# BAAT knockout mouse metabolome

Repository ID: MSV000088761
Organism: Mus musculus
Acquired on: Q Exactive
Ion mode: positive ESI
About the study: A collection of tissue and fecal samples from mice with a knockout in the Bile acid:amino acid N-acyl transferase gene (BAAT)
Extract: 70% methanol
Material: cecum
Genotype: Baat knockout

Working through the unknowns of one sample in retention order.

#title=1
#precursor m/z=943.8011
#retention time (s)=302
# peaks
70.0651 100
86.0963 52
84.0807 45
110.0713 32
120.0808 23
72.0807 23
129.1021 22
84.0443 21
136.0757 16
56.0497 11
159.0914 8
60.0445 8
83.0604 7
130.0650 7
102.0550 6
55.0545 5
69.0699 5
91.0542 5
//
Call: Fragments with one fitting formula: 159.0914 C10H11N2+, 136.0757 C8H10NO+, 130.0650 C9H8N+, 129.1021 C6H13N2O+, 120.0808 C8H10N+, 110.0713 C5H8N3+, 102.0550 C4H8NO2+, 86.0963 C5H12N+, 84.0807 C5H10N+, 84.0443 C4H6NO+, 83.0604 C4H7N2+, 72.0807 C4H10N+, 70.0651 C4H8N+, 60.0445 C2H6NO+, 56.0497 C3H6N+. Often a marker: 136.0757 (tyrosine immonium), 120.0808 (phenylalanine immonium), 110.0713 (histidine immonium); isomers are possible.

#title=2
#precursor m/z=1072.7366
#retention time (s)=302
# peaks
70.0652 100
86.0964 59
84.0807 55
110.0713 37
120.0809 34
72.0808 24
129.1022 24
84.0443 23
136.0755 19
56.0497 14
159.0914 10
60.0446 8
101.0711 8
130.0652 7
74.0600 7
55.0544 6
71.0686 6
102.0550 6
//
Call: Fragments with one fitting formula: 159.0914 C10H11N2+, 136.0755 C8H10NO+, 130.0652 C9H8N+, 129.1022 C6H13N2O+, 120.0809 C8H10N+, 110.0713 C5H8N3+, 102.0550 C4H8NO2+, 101.0711 C4H9N2O+, 86.0964 C5H12N+, 84.0807 C5H10N+, 84.0443 C4H6NO+, 74.0600 C3H8NO+, 72.0808 C4H10N+, 70.0652 C4H8N+, 60.0446 C2H6NO+, 56.0497 C3H6N+, 55.0544 C4H7+. Often a marker: 136.0755 (tyrosine immonium), 120.0809 (phenylalanine immonium), 110.0713 (histidine immonium); isomers are possible.

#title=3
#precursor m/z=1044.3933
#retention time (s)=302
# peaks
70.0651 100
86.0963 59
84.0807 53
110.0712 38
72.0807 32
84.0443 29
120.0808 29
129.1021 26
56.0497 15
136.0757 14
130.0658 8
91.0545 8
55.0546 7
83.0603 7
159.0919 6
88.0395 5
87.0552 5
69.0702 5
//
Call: Fragments with one fitting formula: 159.0919 C10H11N2+, 136.0757 C8H10NO+, 129.1021 C6H13N2O+, 120.0808 C8H10N+, 110.0712 C5H8N3+, 91.0545 C7H7+, 88.0395 C3H6NO2+, 87.0552 C3H7N2O+, 86.0963 C5H12N+, 84.0807 C5H10N+, 84.0443 C4H6NO+, 83.0603 C4H7N2+, 72.0807 C4H10N+, 70.0651 C4H8N+, 56.0497 C3H6N+, 55.0546 C4H7+. Often a marker: 120.0808 (phenylalanine immonium), 110.0712 (histidine immonium), 86.0963 (leucine or isoleucine immonium); isomers are possible.

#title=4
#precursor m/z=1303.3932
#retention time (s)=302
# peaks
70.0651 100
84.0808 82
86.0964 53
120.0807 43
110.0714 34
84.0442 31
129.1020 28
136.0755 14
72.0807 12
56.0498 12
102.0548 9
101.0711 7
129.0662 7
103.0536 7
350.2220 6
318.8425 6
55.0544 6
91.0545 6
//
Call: Fragments with one fitting formula: 136.0755 C8H10NO+, 129.1020 C6H13N2O+, 129.0662 C5H9N2O2+, 120.0807 C8H10N+, 110.0714 C5H8N3+, 103.0536 C8H7+, 102.0548 C4H8NO2+, 101.0711 C4H9N2O+, 91.0545 C7H7+, 86.0964 C5H12N+, 84.0808 C5H10N+, 84.0442 C4H6NO+, 72.0807 C4H10N+, 70.0651 C4H8N+, 56.0498 C3H6N+, 55.0544 C4H7+. Often a marker: 120.0807 (phenylalanine immonium), 110.0714 (histidine immonium), 86.0964 (leucine or isoleucine immonium); isomers are possible.

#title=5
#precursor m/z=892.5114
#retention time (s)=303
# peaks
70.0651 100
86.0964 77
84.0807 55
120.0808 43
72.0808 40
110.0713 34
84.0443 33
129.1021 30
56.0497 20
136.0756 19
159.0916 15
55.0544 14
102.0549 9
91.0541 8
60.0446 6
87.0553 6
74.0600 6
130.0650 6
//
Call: Best ion formula, uncertain: C47H70N7O10+.
Peaks: 159.0916 C10H11N2+ | 136.0756 C8H10NO+ | 130.0650 C9H8N+ | 129.1021 C6H13N2O+ | 120.0808 C8H10N+ | 110.0713 C5H8N3+ | 102.0549 C4H8NO2+ | 91.0541 C7H7+ | 87.0553 C3H7N2O+ | 86.0964 C5H12N+ | 84.0807 C5H10N+ | 84.0443 C4H6NO+ | 74.0600 C3H8NO+ | 72.0808 C4H10N+ | 70.0651 C4H8N+ | 60.0446 C2H6NO+ | 56.0497 C3H6N+ | 55.0544 C4H7+

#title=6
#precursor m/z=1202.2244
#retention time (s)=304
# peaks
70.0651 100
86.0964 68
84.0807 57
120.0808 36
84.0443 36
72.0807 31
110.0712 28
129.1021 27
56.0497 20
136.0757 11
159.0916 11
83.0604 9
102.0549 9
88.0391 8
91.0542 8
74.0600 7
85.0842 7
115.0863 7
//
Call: Fragments with one fitting formula: 159.0916 C10H11N2+, 136.0757 C8H10NO+, 129.1021 C6H13N2O+, 120.0808 C8H10N+, 115.0863 C5H11N2O+, 110.0712 C5H8N3+, 102.0549 C4H8NO2+, 91.0542 C7H7+, 88.0391 C3H6NO2+, 86.0964 C5H12N+, 84.0807 C5H10N+, 84.0443 C4H6NO+, 83.0604 C4H7N2+, 74.0600 C3H8NO+, 72.0807 C4H10N+, 70.0651 C4H8N+, 56.0497 C3H6N+. Often a marker: 120.0808 (phenylalanine immonium), 110.0712 (histidine immonium), 86.0964 (leucine or isoleucine immonium); isomers are possible.

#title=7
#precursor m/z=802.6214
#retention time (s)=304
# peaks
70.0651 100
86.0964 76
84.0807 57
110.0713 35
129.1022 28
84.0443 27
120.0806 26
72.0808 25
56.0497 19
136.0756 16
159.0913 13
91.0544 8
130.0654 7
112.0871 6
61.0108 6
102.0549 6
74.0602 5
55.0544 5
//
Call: Fragments with one fitting formula: 159.0913 C10H11N2+, 136.0756 C8H10NO+, 130.0654 C9H8N+, 129.1022 C6H13N2O+, 120.0806 C8H10N+, 112.0871 C5H10N3+, 110.0713 C5H8N3+, 102.0549 C4H8NO2+, 91.0544 C7H7+, 86.0964 C5H12N+, 84.0807 C5H10N+, 84.0443 C4H6NO+, 74.0602 C3H8NO+, 72.0808 C4H10N+, 70.0651 C4H8N+, 56.0497 C3H6N+, 55.0544 C4H7+. Often a marker: 136.0756 (tyrosine immonium), 120.0806 (phenylalanine immonium), 110.0713 (histidine immonium); isomers are possible.

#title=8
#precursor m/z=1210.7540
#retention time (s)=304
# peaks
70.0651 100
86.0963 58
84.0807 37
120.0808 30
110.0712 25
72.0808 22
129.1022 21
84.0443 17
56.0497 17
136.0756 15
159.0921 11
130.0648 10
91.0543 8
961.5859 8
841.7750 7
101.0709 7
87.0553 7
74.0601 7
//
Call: Fragments with one fitting formula: 159.0921 C10H11N2+, 136.0756 C8H10NO+, 130.0648 C9H8N+, 129.1022 C6H13N2O+, 120.0808 C8H10N+, 110.0712 C5H8N3+, 101.0709 C4H9N2O+, 91.0543 C7H7+, 87.0553 C3H7N2O+, 86.0963 C5H12N+, 84.0807 C5H10N+, 84.0443 C4H6NO+, 74.0601 C3H8NO+, 72.0808 C4H10N+, 70.0651 C4H8N+, 56.0497 C3H6N+. Often a marker: 120.0808 (phenylalanine immonium), 110.0712 (histidine immonium), 86.0963 (leucine or isoleucine immonium); isomers are possible.

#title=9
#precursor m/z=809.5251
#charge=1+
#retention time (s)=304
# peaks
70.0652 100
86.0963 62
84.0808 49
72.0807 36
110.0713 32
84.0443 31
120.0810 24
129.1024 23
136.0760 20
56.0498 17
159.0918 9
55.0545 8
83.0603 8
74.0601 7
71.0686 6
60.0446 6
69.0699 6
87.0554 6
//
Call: Fragments with one fitting formula: 159.0918 C10H11N2+, 136.0760 C8H10NO+, 129.1024 C6H13N2O+, 120.0810 C8H10N+, 110.0713 C5H8N3+, 87.0554 C3H7N2O+, 86.0963 C5H12N+, 84.0808 C5H10N+, 84.0443 C4H6NO+, 83.0603 C4H7N2+, 74.0601 C3H8NO+, 72.0807 C4H10N+, 70.0652 C4H8N+, 69.0699 C5H9+, 60.0446 C2H6NO+, 56.0498 C3H6N+, 55.0545 C4H7+. Often a marker: 136.0760 (tyrosine immonium), 120.0810 (phenylalanine immonium), 110.0713 (histidine immonium); isomers are possible.

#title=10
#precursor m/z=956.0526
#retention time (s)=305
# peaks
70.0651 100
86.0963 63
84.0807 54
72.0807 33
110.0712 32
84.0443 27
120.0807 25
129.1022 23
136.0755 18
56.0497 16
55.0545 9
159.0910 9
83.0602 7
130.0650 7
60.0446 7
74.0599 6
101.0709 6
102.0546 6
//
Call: Fragments with one fitting formula: 159.0910 C10H11N2+, 136.0755 C8H10NO+, 130.0650 C9H8N+, 129.1022 C6H13N2O+, 120.0807 C8H10N+, 110.0712 C5H8N3+, 102.0546 C4H8NO2+, 101.0709 C4H9N2O+, 86.0963 C5H12N+, 84.0807 C5H10N+, 84.0443 C4H6NO+, 83.0602 C4H7N2+, 74.0599 C3H8NO+, 72.0807 C4H10N+, 70.0651 C4H8N+, 60.0446 C2H6NO+, 56.0497 C3H6N+, 55.0545 C4H7+. Often a marker: 136.0755 (tyrosine immonium), 120.0807 (phenylalanine immonium), 110.0712 (histidine immonium); isomers are possible.

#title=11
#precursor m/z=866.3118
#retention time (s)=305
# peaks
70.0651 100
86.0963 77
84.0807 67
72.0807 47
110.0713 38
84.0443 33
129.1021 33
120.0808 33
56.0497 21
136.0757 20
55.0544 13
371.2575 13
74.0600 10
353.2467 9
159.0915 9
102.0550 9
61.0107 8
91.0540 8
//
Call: Fragments with one fitting formula: 159.0915 C10H11N2+, 136.0757 C8H10NO+, 129.1021 C6H13N2O+, 120.0808 C8H10N+, 110.0713 C5H8N3+, 102.0550 C4H8NO2+, 91.0540 C7H7+, 86.0963 C5H12N+, 84.0807 C5H10N+, 84.0443 C4H6NO+, 74.0600 C3H8NO+, 72.0807 C4H10N+, 70.0651 C4H8N+, 56.0497 C3H6N+, 55.0544 C4H7+. Often a marker: 136.0757 (tyrosine immonium), 120.0808 (phenylalanine immonium), 110.0713 (histidine immonium); isomers are possible.

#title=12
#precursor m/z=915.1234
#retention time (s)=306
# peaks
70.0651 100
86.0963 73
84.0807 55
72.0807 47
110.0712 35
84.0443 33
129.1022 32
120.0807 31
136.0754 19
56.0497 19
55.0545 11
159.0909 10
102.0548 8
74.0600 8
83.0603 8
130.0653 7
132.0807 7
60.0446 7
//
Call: Fragments with one fitting formula: 159.0909 C10H11N2+, 136.0754 C8H10NO+, 132.0807 C9H10N+, 130.0653 C9H8N+, 129.1022 C6H13N2O+, 120.0807 C8H10N+, 110.0712 C5H8N3+, 102.0548 C4H8NO2+, 86.0963 C5H12N+, 84.0807 C5H10N+, 84.0443 C4H6NO+, 83.0603 C4H7N2+, 74.0600 C3H8NO+, 72.0807 C4H10N+, 70.0651 C4H8N+, 60.0446 C2H6NO+, 56.0497 C3H6N+, 55.0545 C4H7+. Often a marker: 136.0754 (tyrosine immonium), 120.0807 (phenylalanine immonium), 110.0712 (histidine immonium); isomers are possible.

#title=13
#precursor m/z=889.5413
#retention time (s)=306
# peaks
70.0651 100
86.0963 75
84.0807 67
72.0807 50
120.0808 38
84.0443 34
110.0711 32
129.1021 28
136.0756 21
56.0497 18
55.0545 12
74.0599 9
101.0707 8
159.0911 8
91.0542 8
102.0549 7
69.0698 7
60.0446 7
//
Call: Fragments with one fitting formula: 159.0911 C10H11N2+, 136.0756 C8H10NO+, 129.1021 C6H13N2O+, 120.0808 C8H10N+, 110.0711 C5H8N3+, 102.0549 C4H8NO2+, 101.0707 C4H9N2O+, 91.0542 C7H7+, 86.0963 C5H12N+, 84.0807 C5H10N+, 84.0443 C4H6NO+, 74.0599 C3H8NO+, 72.0807 C4H10N+, 70.0651 C4H8N+, 69.0698 C5H9+, 60.0446 C2H6NO+, 56.0497 C3H6N+, 55.0545 C4H7+. Often a marker: 136.0756 (tyrosine immonium), 120.0808 (phenylalanine immonium), 110.0711 (histidine immonium); isomers are possible.

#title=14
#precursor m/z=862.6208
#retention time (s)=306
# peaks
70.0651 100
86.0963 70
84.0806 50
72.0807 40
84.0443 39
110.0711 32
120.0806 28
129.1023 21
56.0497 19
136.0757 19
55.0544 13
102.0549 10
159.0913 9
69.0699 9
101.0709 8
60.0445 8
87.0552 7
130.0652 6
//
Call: Fragments with one fitting formula: 159.0913 C10H11N2+, 136.0757 C8H10NO+, 130.0652 C9H8N+, 129.1023 C6H13N2O+, 120.0806 C8H10N+, 110.0711 C5H8N3+, 102.0549 C4H8NO2+, 101.0709 C4H9N2O+, 87.0552 C3H7N2O+, 86.0963 C5H12N+, 84.0806 C5H10N+, 84.0443 C4H6NO+, 72.0807 C4H10N+, 70.0651 C4H8N+, 69.0699 C5H9+, 60.0445 C2H6NO+, 56.0497 C3H6N+, 55.0544 C4H7+. Often a marker: 136.0757 (tyrosine immonium), 120.0806 (phenylalanine immonium), 110.0711 (histidine immonium); isomers are possible.

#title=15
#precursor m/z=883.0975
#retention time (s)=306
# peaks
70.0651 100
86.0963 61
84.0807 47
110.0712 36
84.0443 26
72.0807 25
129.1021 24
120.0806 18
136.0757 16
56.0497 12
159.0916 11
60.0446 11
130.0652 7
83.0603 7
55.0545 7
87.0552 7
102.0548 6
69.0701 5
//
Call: Fragments with one fitting formula: 159.0916 C10H11N2+, 136.0757 C8H10NO+, 130.0652 C9H8N+, 129.1021 C6H13N2O+, 120.0806 C8H10N+, 110.0712 C5H8N3+, 102.0548 C4H8NO2+, 87.0552 C3H7N2O+, 86.0963 C5H12N+, 84.0807 C5H10N+, 84.0443 C4H6NO+, 83.0603 C4H7N2+, 72.0807 C4H10N+, 70.0651 C4H8N+, 60.0446 C2H6NO+, 56.0497 C3H6N+, 55.0545 C4H7+. Often a marker: 136.0757 (tyrosine immonium), 120.0806 (phenylalanine immonium), 110.0712 (histidine immonium); isomers are possible.

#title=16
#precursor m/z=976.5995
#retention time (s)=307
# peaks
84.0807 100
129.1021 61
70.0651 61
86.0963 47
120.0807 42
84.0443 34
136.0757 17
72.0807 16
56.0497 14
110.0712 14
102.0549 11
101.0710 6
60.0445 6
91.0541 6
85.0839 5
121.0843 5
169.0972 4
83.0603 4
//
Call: Fragments with one fitting formula: 136.0757 C8H10NO+, 129.1021 C6H13N2O+, 120.0807 C8H10N+, 110.0712 C5H8N3+, 102.0549 C4H8NO2+, 101.0710 C4H9N2O+, 91.0541 C7H7+, 86.0963 C5H12N+, 84.0807 C5H10N+, 84.0443 C4H6NO+, 72.0807 C4H10N+, 70.0651 C4H8N+, 60.0445 C2H6NO+, 56.0497 C3H6N+. Often a marker: 136.0757 (tyrosine immonium), 120.0807 (phenylalanine immonium), 86.0963 (leucine or isoleucine immonium); isomers are possible.

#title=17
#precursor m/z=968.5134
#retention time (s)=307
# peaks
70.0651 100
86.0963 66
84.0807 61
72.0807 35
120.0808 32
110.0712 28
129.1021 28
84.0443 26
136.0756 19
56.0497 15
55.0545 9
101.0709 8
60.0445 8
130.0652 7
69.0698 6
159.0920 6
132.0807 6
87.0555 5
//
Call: Fragments with one fitting formula: 159.0920 C10H11N2+, 136.0756 C8H10NO+, 132.0807 C9H10N+, 130.0652 C9H8N+, 129.1021 C6H13N2O+, 120.0808 C8H10N+, 110.0712 C5H8N3+, 101.0709 C4H9N2O+, 87.0555 C3H7N2O+, 86.0963 C5H12N+, 84.0807 C5H10N+, 84.0443 C4H6NO+, 72.0807 C4H10N+, 70.0651 C4H8N+, 69.0698 C5H9+, 60.0445 C2H6NO+, 56.0497 C3H6N+, 55.0545 C4H7+. Often a marker: 136.0756 (tyrosine immonium), 120.0808 (phenylalanine immonium), 110.0712 (histidine immonium); isomers are possible.

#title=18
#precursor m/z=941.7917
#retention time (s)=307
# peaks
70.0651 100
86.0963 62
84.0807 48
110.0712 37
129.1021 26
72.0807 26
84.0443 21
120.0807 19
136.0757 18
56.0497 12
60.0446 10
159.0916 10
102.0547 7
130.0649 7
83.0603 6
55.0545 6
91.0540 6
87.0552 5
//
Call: Fragments with one fitting formula: 159.0916 C10H11N2+, 136.0757 C8H10NO+, 130.0649 C9H8N+, 129.1021 C6H13N2O+, 120.0807 C8H10N+, 110.0712 C5H8N3+, 102.0547 C4H8NO2+, 91.0540 C7H7+, 87.0552 C3H7N2O+, 86.0963 C5H12N+, 84.0807 C5H10N+, 84.0443 C4H6NO+, 83.0603 C4H7N2+, 72.0807 C4H10N+, 70.0651 C4H8N+, 60.0446 C2H6NO+, 56.0497 C3H6N+, 55.0545 C4H7+. Often a marker: 136.0757 (tyrosine immonium), 120.0807 (phenylalanine immonium), 110.0712 (histidine immonium); isomers are possible.

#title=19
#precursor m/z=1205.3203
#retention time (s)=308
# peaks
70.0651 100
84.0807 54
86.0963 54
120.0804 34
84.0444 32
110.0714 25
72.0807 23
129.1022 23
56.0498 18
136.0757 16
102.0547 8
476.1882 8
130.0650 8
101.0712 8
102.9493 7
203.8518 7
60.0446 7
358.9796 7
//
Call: Fragments with one fitting formula: 136.0757 C8H10NO+, 130.0650 C9H8N+, 129.1022 C6H13N2O+, 120.0804 C8H10N+, 110.0714 C5H8N3+, 102.0547 C4H8NO2+, 101.0712 C4H9N2O+, 86.0963 C5H12N+, 84.0807 C5H10N+, 84.0444 C4H6NO+, 72.0807 C4H10N+, 70.0651 C4H8N+, 60.0446 C2H6NO+, 56.0498 C3H6N+. Often a marker: 136.0757 (tyrosine immonium), 120.0804 (phenylalanine immonium), 110.0714 (histidine immonium); isomers are possible.

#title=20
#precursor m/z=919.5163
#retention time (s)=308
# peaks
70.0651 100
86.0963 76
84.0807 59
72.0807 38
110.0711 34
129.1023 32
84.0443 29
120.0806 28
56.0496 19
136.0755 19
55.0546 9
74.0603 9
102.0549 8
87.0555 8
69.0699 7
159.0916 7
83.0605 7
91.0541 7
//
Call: Fragments with one fitting formula: 159.0916 C10H11N2+, 136.0755 C8H10NO+, 129.1023 C6H13N2O+, 120.0806 C8H10N+, 110.0711 C5H8N3+, 102.0549 C4H8NO2+, 91.0541 C7H7+, 87.0555 C3H7N2O+, 86.0963 C5H12N+, 84.0807 C5H10N+, 84.0443 C4H6NO+, 83.0605 C4H7N2+, 74.0603 C3H8NO+, 72.0807 C4H10N+, 70.0651 C4H8N+, 69.0699 C5H9+, 56.0496 C3H6N+, 55.0546 C4H7+. Often a marker: 136.0755 (tyrosine immonium), 120.0806 (phenylalanine immonium), 110.0711 (histidine immonium); isomers are possible.

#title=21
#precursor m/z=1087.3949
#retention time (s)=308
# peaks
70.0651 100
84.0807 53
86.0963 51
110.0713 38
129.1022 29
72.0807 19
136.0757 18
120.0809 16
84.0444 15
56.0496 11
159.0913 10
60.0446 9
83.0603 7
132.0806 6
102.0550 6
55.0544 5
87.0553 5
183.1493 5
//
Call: Fragments with one fitting formula: 159.0913 C10H11N2+, 136.0757 C8H10NO+, 132.0806 C9H10N+, 129.1022 C6H13N2O+, 120.0809 C8H10N+, 110.0713 C5H8N3+, 102.0550 C4H8NO2+, 87.0553 C3H7N2O+, 86.0963 C5H12N+, 84.0807 C5H10N+, 84.0444 C4H6NO+, 83.0603 C4H7N2+, 72.0807 C4H10N+, 70.0651 C4H8N+, 60.0446 C2H6NO+, 56.0496 C3H6N+, 55.0544 C4H7+. Often a marker: 136.0757 (tyrosine immonium), 120.0809 (phenylalanine immonium), 110.0713 (histidine immonium); isomers are possible.

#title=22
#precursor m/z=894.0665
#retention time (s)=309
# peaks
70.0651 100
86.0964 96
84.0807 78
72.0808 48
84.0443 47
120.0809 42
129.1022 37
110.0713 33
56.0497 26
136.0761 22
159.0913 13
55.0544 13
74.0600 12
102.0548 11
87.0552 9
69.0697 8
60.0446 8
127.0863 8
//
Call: Fragments with one fitting formula: 159.0913 C10H11N2+, 136.0761 C8H10NO+, 129.1022 C6H13N2O+, 127.0863 C6H11N2O+, 120.0809 C8H10N+, 110.0713 C5H8N3+, 102.0548 C4H8NO2+, 87.0552 C3H7N2O+, 86.0964 C5H12N+, 84.0807 C5H10N+, 84.0443 C4H6NO+, 74.0600 C3H8NO+, 72.0808 C4H10N+, 70.0651 C4H8N+, 69.0697 C5H9+, 60.0446 C2H6NO+, 56.0497 C3H6N+, 55.0544 C4H7+. Often a marker: 136.0761 (tyrosine immonium), 120.0809 (phenylalanine immonium), 110.0713 (histidine immonium); isomers are possible.

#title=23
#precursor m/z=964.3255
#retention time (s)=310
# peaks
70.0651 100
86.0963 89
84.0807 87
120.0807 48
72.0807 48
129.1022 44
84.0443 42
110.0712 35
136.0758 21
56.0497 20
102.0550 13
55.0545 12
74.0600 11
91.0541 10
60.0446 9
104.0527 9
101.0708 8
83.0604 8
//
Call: Fragments with one fitting formula: 136.0758 C8H10NO+, 129.1022 C6H13N2O+, 120.0807 C8H10N+, 110.0712 C5H8N3+, 102.0550 C4H8NO2+, 101.0708 C4H9N2O+, 91.0541 C7H7+, 86.0963 C5H12N+, 84.0807 C5H10N+, 84.0443 C4H6NO+, 83.0604 C4H7N2+, 74.0600 C3H8NO+, 72.0807 C4H10N+, 70.0651 C4H8N+, 60.0446 C2H6NO+, 56.0497 C3H6N+, 55.0545 C4H7+. Often a marker: 136.0758 (tyrosine immonium), 120.0807 (phenylalanine immonium), 110.0712 (histidine immonium); isomers are possible.

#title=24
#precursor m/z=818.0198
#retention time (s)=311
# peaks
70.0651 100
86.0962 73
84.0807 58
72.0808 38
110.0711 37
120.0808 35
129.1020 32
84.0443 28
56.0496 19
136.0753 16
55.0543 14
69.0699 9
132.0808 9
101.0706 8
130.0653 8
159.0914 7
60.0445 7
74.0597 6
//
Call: Fragments with one fitting formula: 159.0914 C10H11N2+, 136.0753 C8H10NO+, 132.0808 C9H10N+, 130.0653 C9H8N+, 129.1020 C6H13N2O+, 120.0808 C8H10N+, 110.0711 C5H8N3+, 101.0706 C4H9N2O+, 86.0962 C5H12N+, 84.0807 C5H10N+, 84.0443 C4H6NO+, 74.0597 C3H8NO+, 72.0808 C4H10N+, 70.0651 C4H8N+, 69.0699 C5H9+, 60.0445 C2H6NO+, 56.0496 C3H6N+, 55.0543 C4H7+. Often a marker: 136.0753 (tyrosine immonium), 120.0808 (phenylalanine immonium), 110.0711 (histidine immonium); isomers are possible.

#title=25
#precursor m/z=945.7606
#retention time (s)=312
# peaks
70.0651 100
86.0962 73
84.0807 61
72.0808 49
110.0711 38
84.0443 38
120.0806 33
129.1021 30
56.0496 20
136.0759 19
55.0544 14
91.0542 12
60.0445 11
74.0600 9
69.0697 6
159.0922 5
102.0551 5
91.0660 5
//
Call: Fragments with one fitting formula: 159.0922 C10H11N2+, 136.0759 C8H10NO+, 129.1021 C6H13N2O+, 120.0806 C8H10N+, 110.0711 C5H8N3+, 102.0551 C4H8NO2+, 91.0542 C7H7+, 86.0962 C5H12N+, 84.0807 C5H10N+, 84.0443 C4H6NO+, 74.0600 C3H8NO+, 72.0808 C4H10N+, 70.0651 C4H8N+, 69.0697 C5H9+, 60.0445 C2H6NO+, 56.0496 C3H6N+, 55.0544 C4H7+. Often a marker: 136.0759 (tyrosine immonium), 120.0806 (phenylalanine immonium), 110.0711 (histidine immonium); isomers are possible.
